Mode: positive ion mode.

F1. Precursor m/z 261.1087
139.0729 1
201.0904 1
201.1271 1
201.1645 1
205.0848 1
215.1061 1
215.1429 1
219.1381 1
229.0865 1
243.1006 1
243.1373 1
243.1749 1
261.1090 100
Tentative composition C13H18NaO4+. This scan alone may not settle the call. Eluted at 398 s.

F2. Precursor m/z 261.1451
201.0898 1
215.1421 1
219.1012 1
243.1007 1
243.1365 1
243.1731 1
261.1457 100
Tentative composition C14H22NaO3+. Eluted at 397 s.

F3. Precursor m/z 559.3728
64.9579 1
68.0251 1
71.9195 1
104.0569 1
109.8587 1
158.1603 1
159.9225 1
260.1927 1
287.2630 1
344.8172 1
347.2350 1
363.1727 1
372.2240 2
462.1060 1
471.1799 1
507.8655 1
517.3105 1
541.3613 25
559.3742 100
Ion C32H51N2O6+, likely [M+H]+ of C32H50N2O6; structure open. This scan alone may not settle the call. Confidence 0.72. Eluted at 415 s.
Peak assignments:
m/z 559.3742 C32H51N2O6+ (precursor)
m/z 541.3613 C32H49N2O5+

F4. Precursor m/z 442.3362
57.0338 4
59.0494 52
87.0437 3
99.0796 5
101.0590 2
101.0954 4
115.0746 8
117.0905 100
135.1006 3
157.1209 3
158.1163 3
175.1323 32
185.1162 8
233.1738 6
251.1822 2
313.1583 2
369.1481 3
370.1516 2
[M+NH4]+ of C21H44O8, probably PPG (7), CC(O)COC(C)COC(C)COC(C)COC(C)COC(C)COC(C)CO. Likely class: Organooxygen compounds. Confidence 0.84. Eluted at 387 s.
Chance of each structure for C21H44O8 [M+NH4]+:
84% PPG (7), CC(O)COC(C)COC(C)COC(C)COC(C)COC(C)COC(C)CO
3% CC(O)COCC(C)OCC(C)OCC(C)OCC(C)OCC(C)OCC(C)O
13% something else
Peak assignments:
m/z 233.1738 C12H25O4+
m/z 185.1162 C10H17O3+
m/z 175.1323 C9H19O3+
m/z 117.0905 C6H13O2+
m/z 115.0746 C6H11O2+
m/z 101.0954 C6H13O+
m/z 99.0796 C6H11O+
m/z 59.0494 C3H7O+

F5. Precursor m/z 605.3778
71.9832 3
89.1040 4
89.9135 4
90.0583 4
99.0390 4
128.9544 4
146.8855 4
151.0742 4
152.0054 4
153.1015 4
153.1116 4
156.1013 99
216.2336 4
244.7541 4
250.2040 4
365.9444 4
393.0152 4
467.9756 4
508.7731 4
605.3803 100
Tentative composition C33H53N2O8+. This scan alone may not settle the call. Confidence 0.79. Eluted at 403 s.
Peak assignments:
m/z 605.3803 C33H53N2O8+ (precursor)
m/z 156.1013 C8H14NO2+
m/z 153.1015 C8H13N2O+

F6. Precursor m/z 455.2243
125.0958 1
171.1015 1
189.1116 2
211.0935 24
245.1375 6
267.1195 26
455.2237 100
Tentative composition C21H36NaO9+. Eluted at 409 s.
Peak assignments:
m/z 455.2237 C21H36NaO9+ (precursor)
m/z 267.1195 C12H20NaO5+
m/z 245.1375 C12H21O5+
m/z 211.0935 C9H16NaO4+
m/z 189.1116 C9H17O4+

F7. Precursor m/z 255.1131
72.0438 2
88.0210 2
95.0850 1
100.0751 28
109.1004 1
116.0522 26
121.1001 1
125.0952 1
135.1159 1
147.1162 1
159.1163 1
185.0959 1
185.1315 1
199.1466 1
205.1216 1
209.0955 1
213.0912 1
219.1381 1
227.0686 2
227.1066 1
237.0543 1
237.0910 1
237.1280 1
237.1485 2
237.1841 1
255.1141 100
By mass alone: 100.0751 C5H10NO+, 72.0438 C3H6NO+. Formula: undetermined. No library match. Eluted at 388 s.

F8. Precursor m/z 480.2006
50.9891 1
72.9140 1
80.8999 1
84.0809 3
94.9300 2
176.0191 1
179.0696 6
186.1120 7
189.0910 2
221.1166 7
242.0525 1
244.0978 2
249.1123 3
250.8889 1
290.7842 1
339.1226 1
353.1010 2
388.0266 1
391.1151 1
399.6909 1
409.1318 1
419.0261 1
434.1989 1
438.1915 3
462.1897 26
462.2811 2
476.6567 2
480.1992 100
Tentative composition C27H30NO7+. Confidence 0.61. Eluted at 410 s.
Peak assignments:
m/z 480.1992 C27H30NO7+ (precursor)
m/z 462.1897 C27H28NO6+
m/z 391.1151 C23H19O6+
m/z 353.1010 C20H17O6+
m/z 221.1166 C13H17O3+
m/z 189.0910 C12H13O2+
m/z 186.1120 C9H16NO3+
m/z 179.0696 C10H11O3+
m/z 176.0191 C5H6NO6+
m/z 84.0809 C5H10N+

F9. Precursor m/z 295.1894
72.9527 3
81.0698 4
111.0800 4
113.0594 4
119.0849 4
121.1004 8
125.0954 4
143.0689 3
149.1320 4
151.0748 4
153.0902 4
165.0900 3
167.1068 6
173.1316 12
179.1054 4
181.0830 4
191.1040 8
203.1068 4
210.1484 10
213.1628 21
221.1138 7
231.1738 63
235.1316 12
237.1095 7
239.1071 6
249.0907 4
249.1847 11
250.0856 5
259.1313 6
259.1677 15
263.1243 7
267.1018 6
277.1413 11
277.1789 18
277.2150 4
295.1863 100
Precursor loses H2O to 277.1789, 2 H2O to 259.1677, CH2O2 to 249.1847, CH2O2 + H2O to 231.1738. Candidate ion formulas, none certain: C17H27O4+ (47% of fragment height). The first would be C17H26O4 as [M+H]+. If C17H27O4+: main product ions: 277.1789 C17H25O3+, 259.1677 C17H23O2+, 249.1847 C16H25O2+, 235.1316 C14H19O3+, 231.1738 C16H23O+, 213.1628 C16H21+, 179.1054 C11H15O2+, 173.1316 C13H17+, 167.1068 C10H15O2+, 165.0900 C10H13O2+, 153.0902 C9H13O2+, 151.0748 C9H11O2+, 149.1320 C11H17+, 143.0689 C7H11O3+, 125.0954 C8H13O+, 121.1004 C9H13+, 119.0849 C9H11+, 113.0594 C6H9O2+, 111.0800 C7H11O+, 81.0698 C6H9+. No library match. Eluted at 381 s.

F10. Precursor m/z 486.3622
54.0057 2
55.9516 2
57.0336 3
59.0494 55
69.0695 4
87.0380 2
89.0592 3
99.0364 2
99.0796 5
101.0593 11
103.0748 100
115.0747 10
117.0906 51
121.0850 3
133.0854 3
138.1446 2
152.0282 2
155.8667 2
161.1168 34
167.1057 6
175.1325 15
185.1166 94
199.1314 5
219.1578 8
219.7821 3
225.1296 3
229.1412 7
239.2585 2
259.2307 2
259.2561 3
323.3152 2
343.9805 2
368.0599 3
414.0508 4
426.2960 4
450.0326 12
Ion C23H52NO9+, likely [M+NH4]+ of C23H48O9; structure open. This scan alone may not settle the call. Confidence 0.92. Eluted at 395 s.
Peak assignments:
m/z 219.1578 C11H23O4+
m/z 199.1314 C11H19O3+
m/z 185.1166 C10H17O3+
m/z 175.1325 C9H19O3+
m/z 167.1057 C10H15O2+
m/z 161.1168 C8H17O3+
m/z 117.0906 C6H13O2+
m/z 115.0747 C6H11O2+
m/z 103.0748 C5H11O2+
m/z 101.0593 C5H9O2+
m/z 99.0796 C6H11O+
m/z 59.0494 C3H7O+

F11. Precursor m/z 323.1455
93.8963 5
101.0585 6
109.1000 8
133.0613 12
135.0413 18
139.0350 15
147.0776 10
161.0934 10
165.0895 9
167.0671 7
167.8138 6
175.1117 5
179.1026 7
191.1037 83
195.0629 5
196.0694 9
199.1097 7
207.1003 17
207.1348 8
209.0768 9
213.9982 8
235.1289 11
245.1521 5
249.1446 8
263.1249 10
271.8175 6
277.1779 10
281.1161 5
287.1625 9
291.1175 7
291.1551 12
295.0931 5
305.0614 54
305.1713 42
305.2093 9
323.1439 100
Ion C15H24NaO6+, likely [M+Na]+ of C15H24O6; structure open. Confidence 0.81. Eluted at 405 s.
Peak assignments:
m/z 323.1439 C15H24NaO6+ (precursor)
m/z 263.1249 C13H20NaO4+
m/z 249.1446 C13H22NaO3+
m/z 235.1289 C12H20NaO3+
m/z 209.0768 C9H14NaO4+
m/z 207.1348 C11H20NaO2+
m/z 207.1003 C12H15O3+
m/z 195.0629 C8H12NaO4+
m/z 191.1037 C10H16NaO2+
m/z 179.1026 C9H16NaO2+
m/z 175.1117 C12H15O+
m/z 167.0671 C7H12NaO3+
m/z 165.0895 C10H13O2+
m/z 161.0934 C9H14NaO+
m/z 147.0776 C8H12NaO+
m/z 139.0350 C5H8NaO3+
m/z 135.0413 C6H8NaO2+
m/z 133.0613 C7H10NaO+
m/z 109.1000 C8H13+
m/z 101.0585 C5H9O2+

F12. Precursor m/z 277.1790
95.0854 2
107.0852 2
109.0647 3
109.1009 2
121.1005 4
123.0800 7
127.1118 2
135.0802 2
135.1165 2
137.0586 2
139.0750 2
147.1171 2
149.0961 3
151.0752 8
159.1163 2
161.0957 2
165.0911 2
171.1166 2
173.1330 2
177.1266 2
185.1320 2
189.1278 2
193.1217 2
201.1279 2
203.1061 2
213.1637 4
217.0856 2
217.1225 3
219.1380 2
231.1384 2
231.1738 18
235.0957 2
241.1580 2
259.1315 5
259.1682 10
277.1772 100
The ion is C17H25O3+. This scan alone may not settle the call. Confidence 0.97. Eluted at 419 s.
Peak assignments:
m/z 277.1772 C17H25O3+ (precursor)
m/z 259.1682 C17H23O2+
m/z 241.1580 C17H21O+
m/z 231.1738 C16H23O+
m/z 219.1380 C14H19O2+
m/z 213.1637 C16H21+
m/z 203.1061 C13H15O2+
m/z 193.1217 C12H17O2+
m/z 185.1320 C14H17+
m/z 177.1266 C12H17O+
m/z 171.1166 C13H15+
m/z 165.0911 C10H13O2+
m/z 161.0957 C11H13O+
m/z 159.1163 C12H15+
m/z 151.0752 C9H11O2+
m/z 149.0961 C10H13O+
m/z 147.1171 C11H15+
m/z 139.0750 C8H11O2+
m/z 137.0586 C8H9O2+
m/z 135.1165 C10H15+
m/z 135.0802 C9H11O+
m/z 127.1118 C8H15O+
m/z 123.0800 C8H11O+
m/z 121.1005 C9H13+
m/z 109.1009 C8H13+
m/z 109.0647 C7H9O+
m/z 107.0852 C8H11+
m/z 95.0854 C7H11+

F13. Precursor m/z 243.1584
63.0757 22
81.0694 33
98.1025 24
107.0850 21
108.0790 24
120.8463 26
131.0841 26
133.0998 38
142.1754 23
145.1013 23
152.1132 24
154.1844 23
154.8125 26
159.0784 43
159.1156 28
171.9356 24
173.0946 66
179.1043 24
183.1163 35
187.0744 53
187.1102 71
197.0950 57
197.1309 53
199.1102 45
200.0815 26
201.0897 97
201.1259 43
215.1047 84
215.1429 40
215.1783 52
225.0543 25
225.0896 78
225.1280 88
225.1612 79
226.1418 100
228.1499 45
The ion is C13H23O4+. This ion alone may not settle the call. Eluted at 405 s.

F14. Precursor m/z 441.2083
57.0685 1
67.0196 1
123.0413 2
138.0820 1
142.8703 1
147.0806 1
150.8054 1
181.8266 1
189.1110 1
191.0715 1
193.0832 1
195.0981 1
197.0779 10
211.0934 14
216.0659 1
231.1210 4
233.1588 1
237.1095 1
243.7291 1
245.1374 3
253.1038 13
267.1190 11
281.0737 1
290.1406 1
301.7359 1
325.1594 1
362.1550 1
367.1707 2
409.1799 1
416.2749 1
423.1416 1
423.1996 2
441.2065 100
Tentative composition C20H34NaO9+. Eluted at 383 s.
Peak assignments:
m/z 441.2065 C20H34NaO9+ (precursor)
m/z 367.1707 C17H28NaO7+
m/z 267.1190 C12H20NaO5+
m/z 253.1038 C11H18NaO5+
m/z 245.1374 C12H21O5+
m/z 237.1095 C11H18NaO4+
m/z 231.1210 C11H19O5+
m/z 211.0934 C9H16NaO4+
m/z 197.0779 C8H14NaO4+
m/z 195.0981 C9H16NaO3+
m/z 193.0832 C9H14NaO3+
m/z 189.1110 C9H17O4+
m/z 147.0806 C10H11O+
m/z 123.0413 C5H8NaO2+

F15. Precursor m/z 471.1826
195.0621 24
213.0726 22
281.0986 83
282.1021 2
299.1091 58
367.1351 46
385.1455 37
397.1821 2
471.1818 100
[M+Na]+ of C20H32O11, probably CC(O)CC(=O)OC(C)CC(=O)OC(C)CC(=O)OC(C)CC(=O)OC(C)CC(=O)O. Likely class: Carboxylic acids and derivatives. Confidence 0.78. Eluted at 379 s.
Chance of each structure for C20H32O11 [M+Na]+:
78% CC(O)CC(=O)OC(C)CC(=O)OC(C)CC(=O)OC(C)CC(=O)OC(C)CC(=O)O
22% something else
Peak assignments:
m/z 471.1818 C20H32NaO11+ (precursor)
m/z 385.1455 C16H26NaO9+
m/z 367.1351 C16H24NaO8+
m/z 299.1091 C12H20NaO7+
m/z 281.0986 C12H18NaO6+
m/z 213.0726 C8H14NaO5+
m/z 195.0621 C8H12NaO4+

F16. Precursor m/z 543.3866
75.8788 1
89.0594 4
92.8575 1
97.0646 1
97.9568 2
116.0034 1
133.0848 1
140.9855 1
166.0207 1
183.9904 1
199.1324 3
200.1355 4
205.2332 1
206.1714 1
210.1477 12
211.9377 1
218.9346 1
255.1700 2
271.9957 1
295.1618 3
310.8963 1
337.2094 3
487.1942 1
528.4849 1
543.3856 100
Ion C29H52N4NaO4+, likely [M+Na]+ of C29H52N4O4; structure open. This ion alone may not settle the call. Confidence 0.76. Eluted at 380 s.
Peak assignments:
m/z 543.3856 C29H52N4NaO4+ (precursor)
m/z 337.2094 C16H30N2NaO4+
m/z 295.1618 C13H24N2NaO4+
m/z 210.1477 C12H20NO2+
m/z 200.1355 C7H19N3NaO2+
m/z 199.1324 C11H19O3+
m/z 166.0207 C4H5N3NaO3+
m/z 97.0646 C6H9O+

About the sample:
Source given for the study: environmental samples
Mass spectrometer: LTQ Orbitrap Elite
Material: sea spray aerosol on filter
Data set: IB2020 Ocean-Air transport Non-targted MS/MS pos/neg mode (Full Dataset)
